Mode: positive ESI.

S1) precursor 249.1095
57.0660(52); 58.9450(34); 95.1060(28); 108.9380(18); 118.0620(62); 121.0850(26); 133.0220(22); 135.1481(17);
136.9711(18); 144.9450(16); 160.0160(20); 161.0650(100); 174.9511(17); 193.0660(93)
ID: Best ion formula, uncertain: C12H18NaO4+. This scan alone may not settle the call. Much of the strong signal is not assigned to this ion. tR 2.7 min.

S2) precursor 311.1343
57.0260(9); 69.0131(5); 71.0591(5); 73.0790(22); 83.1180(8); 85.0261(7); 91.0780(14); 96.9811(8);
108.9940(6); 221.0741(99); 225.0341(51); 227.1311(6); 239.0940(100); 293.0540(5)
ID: Likely siloxane background ion. This scan alone may not settle the call. tR 2.7 min.

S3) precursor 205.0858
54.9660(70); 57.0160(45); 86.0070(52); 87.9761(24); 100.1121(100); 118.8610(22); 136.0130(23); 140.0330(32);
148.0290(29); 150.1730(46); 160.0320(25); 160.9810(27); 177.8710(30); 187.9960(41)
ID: Best ion formula, uncertain: C12H13O3+. Much of the strong signal is not assigned to this ion. tR 2.7 min.

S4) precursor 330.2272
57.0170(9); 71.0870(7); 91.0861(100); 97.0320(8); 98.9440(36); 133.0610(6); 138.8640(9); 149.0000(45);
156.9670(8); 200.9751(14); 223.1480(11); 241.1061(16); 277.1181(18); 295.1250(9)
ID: Best ion formula, uncertain: C17H32NO5+. This scan alone may not settle the call. Much of the strong signal is not assigned to this ion. tR 2.7 min.

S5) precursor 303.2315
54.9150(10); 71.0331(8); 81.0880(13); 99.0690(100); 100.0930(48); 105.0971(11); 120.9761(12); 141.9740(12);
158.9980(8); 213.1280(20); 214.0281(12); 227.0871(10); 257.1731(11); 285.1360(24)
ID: Best ion formula, uncertain: C20H31O2+. This scan alone may not settle the call. Much of the strong signal is not assigned to this ion. tR 2.7 min.

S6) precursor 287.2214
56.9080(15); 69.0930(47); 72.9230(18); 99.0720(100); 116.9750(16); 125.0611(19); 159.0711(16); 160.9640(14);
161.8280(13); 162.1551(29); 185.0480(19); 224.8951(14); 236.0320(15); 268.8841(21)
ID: Best ion formula, uncertain: C16H31O4+. This scan alone may not settle the call. Much of the strong signal is not assigned to this ion. tR 2.7 min.

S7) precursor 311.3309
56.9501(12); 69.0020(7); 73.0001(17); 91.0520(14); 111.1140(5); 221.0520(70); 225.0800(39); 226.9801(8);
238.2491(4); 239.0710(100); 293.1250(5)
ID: Likely siloxane background ion. This scan alone may not settle the call. tR 2.7 min.

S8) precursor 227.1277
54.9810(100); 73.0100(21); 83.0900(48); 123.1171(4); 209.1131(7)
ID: Ion formula C12H19O4+; adduct and structure open. This scan alone may not settle the call. Much of the strong signal is not assigned to this ion. tR 2.7 min.

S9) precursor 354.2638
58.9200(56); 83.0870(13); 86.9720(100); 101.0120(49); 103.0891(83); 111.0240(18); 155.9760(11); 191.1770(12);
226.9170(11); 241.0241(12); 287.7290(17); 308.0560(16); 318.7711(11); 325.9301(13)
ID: Best ion formula, uncertain: C20H36NO4+. Much of the strong signal is not assigned to this ion. tR 2.7 min.

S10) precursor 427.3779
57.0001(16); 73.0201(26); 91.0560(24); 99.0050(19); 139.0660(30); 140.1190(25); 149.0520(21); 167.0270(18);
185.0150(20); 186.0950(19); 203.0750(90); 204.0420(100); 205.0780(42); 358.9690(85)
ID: Ion formula C26H51O4+; adduct and structure open. This scan alone may not settle the call. Much of the strong signal is not assigned to this ion. tR 2.7 min.

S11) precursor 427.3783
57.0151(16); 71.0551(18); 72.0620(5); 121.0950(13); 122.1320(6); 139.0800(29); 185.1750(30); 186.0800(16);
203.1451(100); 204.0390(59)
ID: Ion formula C26H51O4+; adduct and structure open. This scan alone may not settle the call. Much of the strong signal is not assigned to this ion. tR 2.7 min.

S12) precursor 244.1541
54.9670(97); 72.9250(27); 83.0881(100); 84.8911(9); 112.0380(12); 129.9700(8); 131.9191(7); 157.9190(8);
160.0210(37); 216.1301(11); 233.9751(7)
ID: Best ion formula, uncertain: C12H22NO4+. Much of the strong signal is not assigned to this ion. tR 2.7 min.

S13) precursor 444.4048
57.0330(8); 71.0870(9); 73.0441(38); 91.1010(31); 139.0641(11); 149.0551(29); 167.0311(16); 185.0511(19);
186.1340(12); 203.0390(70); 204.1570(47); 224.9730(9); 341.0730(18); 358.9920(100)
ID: Ion formula C26H54NO4+; adduct and structure open. This scan alone may not settle the call. Much of the strong signal is not assigned to this ion. tR 2.7 min.

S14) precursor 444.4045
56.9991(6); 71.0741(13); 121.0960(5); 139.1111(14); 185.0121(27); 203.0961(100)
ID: Ion formula C26H54NO4+; adduct and structure open. This scan alone may not settle the call. tR 2.7 min.

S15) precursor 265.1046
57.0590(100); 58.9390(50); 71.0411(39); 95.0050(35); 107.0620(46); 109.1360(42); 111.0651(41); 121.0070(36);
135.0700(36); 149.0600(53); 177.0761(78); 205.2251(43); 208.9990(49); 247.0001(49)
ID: Not annotated. tR 2.7 min.

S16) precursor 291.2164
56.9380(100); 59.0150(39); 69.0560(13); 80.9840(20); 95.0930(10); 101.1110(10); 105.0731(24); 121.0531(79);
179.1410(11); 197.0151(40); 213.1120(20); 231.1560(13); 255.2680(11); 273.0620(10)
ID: Not annotated. tR 2.7 min.

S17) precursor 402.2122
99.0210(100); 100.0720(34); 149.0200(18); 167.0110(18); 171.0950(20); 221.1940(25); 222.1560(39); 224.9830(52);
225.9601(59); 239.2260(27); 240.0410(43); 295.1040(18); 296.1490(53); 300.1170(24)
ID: Likely siloxane background ion. This scan alone may not settle the call. tR 2.7 min.

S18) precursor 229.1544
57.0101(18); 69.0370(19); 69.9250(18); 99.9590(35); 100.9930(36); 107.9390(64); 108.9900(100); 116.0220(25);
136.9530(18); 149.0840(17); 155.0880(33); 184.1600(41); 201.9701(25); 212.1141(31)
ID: Best ion formula, uncertain: C11H21N2O3+. This scan alone may not settle the call. Much of the strong signal is not assigned to this ion. tR 2.7 min.

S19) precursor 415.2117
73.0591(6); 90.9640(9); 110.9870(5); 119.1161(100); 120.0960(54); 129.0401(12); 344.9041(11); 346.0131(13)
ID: Best ion formula, uncertain: C24H31O6+. This scan alone may not settle the call. Much of the strong signal is not assigned to this ion. tR 2.7 min.

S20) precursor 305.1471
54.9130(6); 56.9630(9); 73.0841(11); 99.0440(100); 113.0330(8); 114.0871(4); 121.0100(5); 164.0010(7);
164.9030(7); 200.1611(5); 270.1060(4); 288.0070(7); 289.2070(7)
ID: Best ion formula, uncertain: C14H22N2NaO4+. tR 2.7 min.
Assigned peaks: 99.0440 = C5H7O2+

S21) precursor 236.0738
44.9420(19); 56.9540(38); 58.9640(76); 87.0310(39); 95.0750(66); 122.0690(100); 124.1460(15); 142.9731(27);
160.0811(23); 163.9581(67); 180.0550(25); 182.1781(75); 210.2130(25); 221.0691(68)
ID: Ion formula C12H14NO2S+; adduct and structure open. This scan alone may not settle the call. Much of the strong signal is not assigned to this ion. tR 2.7 min.

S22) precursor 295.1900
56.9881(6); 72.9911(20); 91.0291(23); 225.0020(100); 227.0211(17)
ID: Likely siloxane background ion. This scan alone may not settle the call. tR 2.7 min.

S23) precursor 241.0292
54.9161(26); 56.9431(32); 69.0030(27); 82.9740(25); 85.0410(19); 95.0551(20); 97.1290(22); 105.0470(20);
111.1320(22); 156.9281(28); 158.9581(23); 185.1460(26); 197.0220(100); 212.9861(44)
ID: Best ion formula, uncertain: C12H10NaO2S+. Another ion of the same compound would help confirm this. Much of the strong signal is not assigned to this ion. tR 2.7 min.

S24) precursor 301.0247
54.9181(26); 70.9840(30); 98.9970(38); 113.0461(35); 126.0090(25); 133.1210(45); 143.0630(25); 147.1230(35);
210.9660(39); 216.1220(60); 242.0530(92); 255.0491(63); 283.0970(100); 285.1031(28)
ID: Unknown. tR 2.7 min.

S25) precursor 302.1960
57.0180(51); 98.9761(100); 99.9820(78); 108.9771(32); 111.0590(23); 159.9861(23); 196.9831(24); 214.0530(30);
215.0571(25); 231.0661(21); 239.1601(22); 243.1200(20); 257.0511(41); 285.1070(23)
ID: Best ion formula, uncertain: C15H28NO5+. Much of the strong signal is not assigned to this ion. tR 2.7 min.

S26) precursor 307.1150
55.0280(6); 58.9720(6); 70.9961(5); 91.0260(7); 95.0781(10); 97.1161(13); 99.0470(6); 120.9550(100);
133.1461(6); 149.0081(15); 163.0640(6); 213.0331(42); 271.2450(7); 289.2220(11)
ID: Best ion formula, uncertain: C14H20NaO6+. Another ion of the same compound would help confirm this. Much of the strong signal is not assigned to this ion. tR 2.7 min.

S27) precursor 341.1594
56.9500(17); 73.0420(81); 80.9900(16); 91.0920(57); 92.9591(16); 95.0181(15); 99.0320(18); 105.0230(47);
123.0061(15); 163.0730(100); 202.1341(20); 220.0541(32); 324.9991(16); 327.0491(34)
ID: No annotation. tR 2.7 min.

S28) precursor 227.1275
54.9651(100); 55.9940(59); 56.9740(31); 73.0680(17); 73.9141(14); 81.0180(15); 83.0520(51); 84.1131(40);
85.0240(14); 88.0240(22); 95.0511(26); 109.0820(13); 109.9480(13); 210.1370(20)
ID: Ion formula C12H19O4+; adduct and structure open. This scan alone may not settle the call. Much of the strong signal is not assigned to this ion. tR 2.7 min.

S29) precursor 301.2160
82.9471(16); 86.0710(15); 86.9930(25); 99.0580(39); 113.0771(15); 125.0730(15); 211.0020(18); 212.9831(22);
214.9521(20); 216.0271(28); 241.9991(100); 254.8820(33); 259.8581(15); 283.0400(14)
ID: Unknown. tR 2.7 min.

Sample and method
Organism: Homo sapiens
MS platform: Orbitrap Eclipse
Run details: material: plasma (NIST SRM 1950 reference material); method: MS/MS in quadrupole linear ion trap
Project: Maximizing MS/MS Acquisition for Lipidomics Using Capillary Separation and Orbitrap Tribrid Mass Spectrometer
Keywords: lipidomics, nanoLC, tribrid instrument
